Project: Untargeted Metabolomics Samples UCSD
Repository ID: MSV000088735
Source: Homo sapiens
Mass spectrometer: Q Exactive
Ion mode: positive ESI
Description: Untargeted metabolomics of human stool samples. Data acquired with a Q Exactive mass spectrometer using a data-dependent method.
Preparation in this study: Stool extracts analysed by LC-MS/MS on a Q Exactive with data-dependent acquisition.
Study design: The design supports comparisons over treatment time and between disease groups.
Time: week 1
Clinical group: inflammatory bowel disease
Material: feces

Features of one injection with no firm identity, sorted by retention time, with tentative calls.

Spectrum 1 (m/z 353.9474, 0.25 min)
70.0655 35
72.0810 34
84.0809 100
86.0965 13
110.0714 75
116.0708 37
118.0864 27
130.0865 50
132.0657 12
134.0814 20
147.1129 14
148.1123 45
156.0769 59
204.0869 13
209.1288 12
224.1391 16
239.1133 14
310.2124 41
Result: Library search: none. No formula scored well. Small ions: 148.1123 C10H14N+, 147.1129 C6H15N2O2+, 134.0814 C5H12NO3+, 132.0657 C5H10NO3+, 130.0865 C6H12NO2+, 118.0864 C5H12NO2+, 116.0708 C5H10NO2+, 110.0714 C5H8N3+, 86.0965 C5H12N+, 84.0809 C5H10N+, 72.0810 C4H10N+, 70.0655 C4H8N+.

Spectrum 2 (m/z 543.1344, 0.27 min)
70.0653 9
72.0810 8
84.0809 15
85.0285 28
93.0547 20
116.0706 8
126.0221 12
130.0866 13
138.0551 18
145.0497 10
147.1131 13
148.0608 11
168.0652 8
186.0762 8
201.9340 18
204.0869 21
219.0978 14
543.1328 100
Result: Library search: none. Candidate ion formulas, none certain: C17H28N4O14P+ (90% of fragment height). Small ions: 148.0608 C5H10NO4+, 147.1131 C6H15N2O2+, 145.0497 C6H9O4+, 138.0551 C7H8NO2+, 130.0866 C6H12NO2+, 116.0706 C5H10NO2+, 93.0547 C3H9O3+, 85.0285 C4H5O2+, 84.0809 C5H10N+, 72.0810 C4H10N+, 70.0653 C4H8N+.

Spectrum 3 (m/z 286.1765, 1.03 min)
70.0654 83 C4H8N+
72.0811 17 C4H10N+
84.0809 22 C5H10N+
86.0965 29 C5H12N+
116.0708 44 C5H10NO2+ (loss of C8H14N2O2)
127.0869 100 C6H11N2O+ (loss of C7H13NO3)
130.0865 19 C6H12NO2+ (loss of C7H12N2O2)
143.1182 12 C7H15N2O+ (loss of C6H9NO3)
144.1023 13 C7H14NO2+ (loss of C6H10N2O2)
155.0818 59 C7H11N2O2+ (loss of C6H13NO2)
173.0923 21 C7H13N2O3+ (loss of C6H11NO)
185.1288 14 C9H17N2O2+ (loss of C4H7NO2)
203.1396 10 C9H19N2O3+ (loss of C4H5NO)
208.8829 13
229.1549 13 C11H21N2O3+ (loss of C2H3NO)
241.1183 13 C11H17N2O4+ (loss of C2H7N)
268.1175 8
286.1770 8 C13H24N3O4+ (precursor)
Result: Ion C13H24N3O4+, likely [M+H]+ of C13H23N3O4; structure open. Estimated probability 0.83.

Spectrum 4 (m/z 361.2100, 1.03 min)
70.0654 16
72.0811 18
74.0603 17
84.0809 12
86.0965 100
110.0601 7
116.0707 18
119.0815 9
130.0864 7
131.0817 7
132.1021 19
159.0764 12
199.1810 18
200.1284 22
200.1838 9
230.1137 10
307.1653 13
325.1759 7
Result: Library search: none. No formula scored well. Small ions: 159.0764 C6H11N2O3+, 132.1021 C6H14NO2+, 131.0817 C5H11N2O2+, 130.0864 C6H12NO2+, 119.0815 C4H11N2O2+, 116.0707 C5H10NO2+, 110.0601 C6H8NO+, 86.0965 C5H12N+, 84.0809 C5H10N+, 74.0603 C3H8NO+, 72.0811 C4H10N+, 70.0654 C4H8N+.

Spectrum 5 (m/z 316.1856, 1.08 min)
70.0654 100 C4H8N+
72.0811 21 C4H10N+
84.0809 41 C5H10N+
86.0965 46 C5H12N+
101.0711 12 C4H9N2O+
116.0708 79 C5H10NO2+
132.1022 13 C6H14NO2+ (loss of C8H12N2O3)
144.0481 19
157.0974 50 C7H13N2O2+ (loss of C7H13NO3)
173.1286 51 C8H17N2O2+ (loss of C6H9NO3)
185.0925 29 C8H13N2O3+ (loss of C6H13NO2)
186.0918 16 C12H12NO+ (loss of C2H14N2O4)
189.1236 17 C8H17N2O3+ (loss of C6H9NO2)
201.1241 12 C9H17N2O3+ (loss of C5H9NO2)
229.1548 47 C11H21N2O3+ (loss of C3H5NO2)
249.0611 47
254.1501 17 C12H20N3O3+ (loss of C2H6O2)
316.1871 14 C14H26N3O5+ (precursor)
Result: [M+H]+ of C14H25N3O5; a weak lead is Ser-Leu-Pro, CC(C)CC(NC(=O)C(N)CO)C(=O)N1CCCC1C(=O)O or something close to it. Class: Carboxylic acids and derivatives. Estimated probability 0.51.
Candidates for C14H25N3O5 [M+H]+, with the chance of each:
  Ser-Leu-Pro, CC(C)CC(NC(=O)C(N)CO)C(=O)N1CCCC1C(=O)O, p=0.08
  Ser-Ile-Pro, CCC(C)C(NC(=O)C(N)CO)C(=O)N1CCCC1C(=O)O, p=0.04
  none of these, p=0.88

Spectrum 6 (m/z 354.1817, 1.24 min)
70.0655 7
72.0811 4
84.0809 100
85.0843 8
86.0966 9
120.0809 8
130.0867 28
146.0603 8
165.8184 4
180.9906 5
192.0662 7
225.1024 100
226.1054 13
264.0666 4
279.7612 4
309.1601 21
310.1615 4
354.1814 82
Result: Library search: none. Candidate ion formulas, none certain: C20H24N3O3+ (67% of fragment height). If right, neutral C20H23N3O3, [M+H]+. Under C20H24N3O3+: fragments: 309.1601 C19H21N2O2+, 225.1024 C14H13N2O+, 192.0662 C10H10NO3+, 146.0603 C9H8NO+, 130.0867 C6H12NO2+, 120.0809 C8H10N+, 86.0966 C5H12N+, 84.0809 C5H10N+, 72.0811 C4H10N+, 70.0655 C4H8N+. Precursor loses CH3NO to 309.1601.

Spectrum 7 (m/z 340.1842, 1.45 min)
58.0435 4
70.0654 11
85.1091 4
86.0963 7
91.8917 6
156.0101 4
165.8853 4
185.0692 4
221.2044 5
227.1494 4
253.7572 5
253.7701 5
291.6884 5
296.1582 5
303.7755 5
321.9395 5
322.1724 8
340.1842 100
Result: Composition C14H27N3NaO5+; not identified further. Another ion of the same compound would help confirm this.

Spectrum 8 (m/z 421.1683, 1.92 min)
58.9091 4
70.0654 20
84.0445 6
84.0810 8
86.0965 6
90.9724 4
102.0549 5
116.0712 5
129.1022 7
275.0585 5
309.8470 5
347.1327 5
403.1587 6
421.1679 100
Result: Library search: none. Candidate ion formulas, none certain: C14H25N6O9+ (81% of fragment height). Precursor loses H2O to 403.1587. Small ions: 129.1022 C6H13N2O+, 116.0712 C5H10NO2+, 102.0549 C4H8NO2+, 86.0965 C5H12N+, 84.0810 C5H10N+, 84.0445 C4H6NO+, 70.0654 C4H8N+.
